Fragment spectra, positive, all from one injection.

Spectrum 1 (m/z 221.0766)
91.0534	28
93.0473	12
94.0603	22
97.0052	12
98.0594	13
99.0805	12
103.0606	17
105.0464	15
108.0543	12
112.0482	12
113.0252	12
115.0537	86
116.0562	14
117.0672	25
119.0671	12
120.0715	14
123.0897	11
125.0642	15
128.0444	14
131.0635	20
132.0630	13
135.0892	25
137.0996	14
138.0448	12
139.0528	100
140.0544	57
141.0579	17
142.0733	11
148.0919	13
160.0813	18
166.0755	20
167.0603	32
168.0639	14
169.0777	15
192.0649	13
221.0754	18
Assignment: By mass alone: 132.0630 C5H10NO3+, 112.0482 C4H6N3O+. Retention time: 582 s.

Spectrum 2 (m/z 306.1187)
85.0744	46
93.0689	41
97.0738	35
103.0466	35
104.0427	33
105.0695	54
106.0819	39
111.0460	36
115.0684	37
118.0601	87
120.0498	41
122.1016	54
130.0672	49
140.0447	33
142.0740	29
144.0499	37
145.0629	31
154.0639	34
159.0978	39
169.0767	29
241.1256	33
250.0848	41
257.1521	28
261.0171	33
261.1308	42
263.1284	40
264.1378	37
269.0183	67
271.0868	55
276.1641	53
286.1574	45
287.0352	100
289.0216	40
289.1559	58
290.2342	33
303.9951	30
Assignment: Ion formula C16H17N3NaO2+; adduct and structure open. This ion alone may not settle the call. Some main peaks are unassigned, so the spectrum may be mixed. Retention time: 558 s.

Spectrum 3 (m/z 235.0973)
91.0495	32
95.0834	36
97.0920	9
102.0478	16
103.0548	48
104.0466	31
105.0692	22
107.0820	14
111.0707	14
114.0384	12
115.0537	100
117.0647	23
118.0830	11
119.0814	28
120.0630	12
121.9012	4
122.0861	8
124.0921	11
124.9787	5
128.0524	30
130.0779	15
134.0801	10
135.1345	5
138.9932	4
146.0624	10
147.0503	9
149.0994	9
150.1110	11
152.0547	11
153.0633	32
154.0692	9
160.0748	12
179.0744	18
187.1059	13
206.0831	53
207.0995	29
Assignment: Tentative composition C13H15O4+. Retention time: 573 s.

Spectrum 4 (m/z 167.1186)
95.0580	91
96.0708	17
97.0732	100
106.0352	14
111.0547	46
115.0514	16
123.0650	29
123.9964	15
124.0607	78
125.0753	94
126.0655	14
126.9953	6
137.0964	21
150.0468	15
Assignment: Ion formula C9H15N2O+; adduct and structure open. This scan alone may not settle the call. Some main peaks are unassigned, so the spectrum may be mixed. Retention time: 548 s.

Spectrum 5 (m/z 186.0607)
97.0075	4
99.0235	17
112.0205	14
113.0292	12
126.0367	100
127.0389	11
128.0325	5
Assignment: Ion C8H12NO2S+, likely [M+H]+ of C8H11NO2S; structure open. Retention time: 525 s.
Candidates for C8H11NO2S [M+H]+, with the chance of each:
- 0.49 CC(=O)OCCc1scnc1C
- 0.51 none of these
Peak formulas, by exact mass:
- m/z 126.0367 C6H8NS+ (loss of C2H4O2)
- m/z 112.0205 C5H6NS+ (loss of C3H6O2)

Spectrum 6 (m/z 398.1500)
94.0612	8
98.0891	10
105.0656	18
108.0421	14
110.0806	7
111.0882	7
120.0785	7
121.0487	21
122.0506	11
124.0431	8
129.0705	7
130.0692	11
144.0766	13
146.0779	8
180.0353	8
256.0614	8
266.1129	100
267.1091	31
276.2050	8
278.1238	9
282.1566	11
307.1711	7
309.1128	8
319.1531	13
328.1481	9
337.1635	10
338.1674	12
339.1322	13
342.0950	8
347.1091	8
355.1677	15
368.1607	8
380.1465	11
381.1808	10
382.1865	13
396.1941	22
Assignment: Ion C16H24N5O5S+, likely [M+H]+ of C16H23N5O5S; structure open. This scan alone may not settle the call. Retention time: 598 s.
Candidates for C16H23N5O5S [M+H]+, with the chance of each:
- 0.09 2-Methylthioribosyl-trans-zeatin, CSc1nc(NCC=C(C)CO)c2ncn(C3OC(CO)C(O)C3O)c2n1
- 0.07 CSc1nc(NC(O)C=C(C)C)c2ncn(C3OC(CO)C(O)C3O)c2n1
- 0.84 none of these
Peak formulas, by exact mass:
- m/z 338.1674 C16H24N3O5+ (loss of N2S)
- m/z 282.1566 C12H20N5O3+
- m/z 144.0766 C5H10N3O2+
- m/z 130.0692 C6H12NS+
- m/z 129.0705 C10H9+
- m/z 124.0431 C3H10NO2S+
- m/z 120.0785 C8H10N+
- m/z 105.0656 C3H9N2O2+

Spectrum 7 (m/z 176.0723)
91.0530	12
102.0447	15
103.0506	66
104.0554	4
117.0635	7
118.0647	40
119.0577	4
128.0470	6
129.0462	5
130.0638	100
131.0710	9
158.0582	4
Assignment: Ion C10H10NO2+, likely [M+H]+ of C10H9NO2; structure open. This scan alone may not settle the call. Retention time: 524 s.
Peak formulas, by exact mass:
- m/z 158.0582 C10H8NO+ (loss of H2O)
- m/z 130.0638 C9H8N+ (loss of CH2O2)
- m/z 128.0470 C9H6N+ (loss of CH4O2)
- m/z 118.0647 C8H8N+ (loss of C2H2O2)
- m/z 91.0530 C7H7+ (loss of C3H3NO2)

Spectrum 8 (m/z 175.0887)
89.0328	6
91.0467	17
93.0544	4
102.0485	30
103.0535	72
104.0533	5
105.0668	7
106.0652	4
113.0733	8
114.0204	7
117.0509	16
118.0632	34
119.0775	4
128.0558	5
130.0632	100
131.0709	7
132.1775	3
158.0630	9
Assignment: Ion C10H11N2O+, likely [M+H]+ of C10H10N2O; structure open. Retention time: 530 s.
Candidates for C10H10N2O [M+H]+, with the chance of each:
- 0.16 indole-3-acetamide, NC(=O)Cc1c[nH]c2ccccc12
- 0.05 (NE)-N-[2-(1H-indol-3-yl)ethylidene]hydroxylamine, ON=CCc1c[nH]c2ccccc12
- 0.79 none of these
Peak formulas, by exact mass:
- m/z 130.0632 C9H8N+ (loss of CH3NO)
- m/z 118.0632 C8H8N+ (loss of C2H3NO)
- m/z 103.0535 C8H7+ (loss of C2H4N2O)

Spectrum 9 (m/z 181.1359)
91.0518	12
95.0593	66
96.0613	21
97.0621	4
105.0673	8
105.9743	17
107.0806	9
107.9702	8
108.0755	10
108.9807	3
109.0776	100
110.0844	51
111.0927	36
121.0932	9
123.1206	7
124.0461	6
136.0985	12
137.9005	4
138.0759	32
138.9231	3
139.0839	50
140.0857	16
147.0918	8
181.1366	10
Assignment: Tentative composition C10H17N2O+. This scan alone may not settle the call. Some main peaks are unassigned, so the spectrum may be mixed. Retention time: 621 s.

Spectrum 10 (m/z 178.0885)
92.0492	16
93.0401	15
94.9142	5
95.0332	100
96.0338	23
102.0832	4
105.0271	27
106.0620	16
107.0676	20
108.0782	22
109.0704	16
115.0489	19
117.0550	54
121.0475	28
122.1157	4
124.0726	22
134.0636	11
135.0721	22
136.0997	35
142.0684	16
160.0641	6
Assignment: Tentative composition C10H12NO2+. This scan alone may not settle the call. Some main peaks are unassigned, so the spectrum may be mixed. Retention time: 536 s.

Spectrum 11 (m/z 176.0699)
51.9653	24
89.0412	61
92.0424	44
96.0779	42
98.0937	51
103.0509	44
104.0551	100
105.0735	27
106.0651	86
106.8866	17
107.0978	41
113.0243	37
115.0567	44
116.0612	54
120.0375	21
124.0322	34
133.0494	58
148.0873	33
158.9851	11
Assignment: Tentative composition C10H10NO2+. This scan alone may not settle the call. Some main peaks are unassigned, so the spectrum may be mixed. Retention time: 603 s.

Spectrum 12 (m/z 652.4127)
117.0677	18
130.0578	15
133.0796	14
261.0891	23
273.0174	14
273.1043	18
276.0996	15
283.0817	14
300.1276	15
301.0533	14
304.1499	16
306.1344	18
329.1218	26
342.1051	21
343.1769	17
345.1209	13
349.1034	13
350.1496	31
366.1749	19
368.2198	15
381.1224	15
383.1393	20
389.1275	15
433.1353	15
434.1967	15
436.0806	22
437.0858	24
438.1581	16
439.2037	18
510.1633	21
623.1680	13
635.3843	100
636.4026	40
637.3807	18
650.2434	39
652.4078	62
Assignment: Ion formula C28H62NO15+; adduct and structure open. This scan alone may not settle the call. Retention time: 532 s.

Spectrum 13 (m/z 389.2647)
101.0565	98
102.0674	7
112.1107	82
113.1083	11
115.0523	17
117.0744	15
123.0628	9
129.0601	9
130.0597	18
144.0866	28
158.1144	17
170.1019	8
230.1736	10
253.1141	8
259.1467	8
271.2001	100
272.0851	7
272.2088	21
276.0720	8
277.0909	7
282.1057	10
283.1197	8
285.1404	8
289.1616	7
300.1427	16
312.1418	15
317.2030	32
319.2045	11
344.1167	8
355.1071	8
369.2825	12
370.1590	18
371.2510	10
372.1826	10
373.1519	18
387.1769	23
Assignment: Losses from the precursor: H2O to 371.2510. By mass alone: 113.1083 C6H13N2+, 112.1107 C7H14N+. Retention time: 597 s.

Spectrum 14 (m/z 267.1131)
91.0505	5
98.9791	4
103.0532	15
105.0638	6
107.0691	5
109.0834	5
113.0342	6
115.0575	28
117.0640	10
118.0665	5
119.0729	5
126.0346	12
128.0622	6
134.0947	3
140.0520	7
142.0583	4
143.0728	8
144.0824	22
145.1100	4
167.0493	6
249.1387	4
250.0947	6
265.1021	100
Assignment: By mass alone: 117.0640 C4H9N2O2+, 107.0691 C4H11O3+, 105.0638 C3H9N2O2+. Retention time: 539 s.

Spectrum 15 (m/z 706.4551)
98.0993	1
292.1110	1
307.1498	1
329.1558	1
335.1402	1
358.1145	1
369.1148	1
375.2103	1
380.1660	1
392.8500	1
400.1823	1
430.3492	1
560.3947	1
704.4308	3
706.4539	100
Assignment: Formula candidates: C39H64NO10+ (89% of fragment height). Losses from the precursor: C6H10O4 to 560.3947. Retention time: 611 s.

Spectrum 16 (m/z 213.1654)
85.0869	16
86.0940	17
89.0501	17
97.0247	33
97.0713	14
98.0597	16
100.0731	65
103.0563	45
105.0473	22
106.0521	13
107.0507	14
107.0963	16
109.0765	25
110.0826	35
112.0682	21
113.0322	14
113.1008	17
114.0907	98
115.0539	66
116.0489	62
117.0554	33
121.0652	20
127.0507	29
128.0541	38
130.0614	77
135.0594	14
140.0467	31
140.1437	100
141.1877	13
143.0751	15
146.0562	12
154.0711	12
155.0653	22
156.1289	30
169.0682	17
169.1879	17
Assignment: Not annotated. Retention time: 566 s.

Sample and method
Organism: Bacillus
Instrument: micrOTOF-Q II
Medium: A1 liquid medium
Material: bacterial culture extract
Method: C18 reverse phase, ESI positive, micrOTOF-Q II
Insecticidal activity class: C
Setting: marine, Antarctica
Extract: ethyl acetate
Title: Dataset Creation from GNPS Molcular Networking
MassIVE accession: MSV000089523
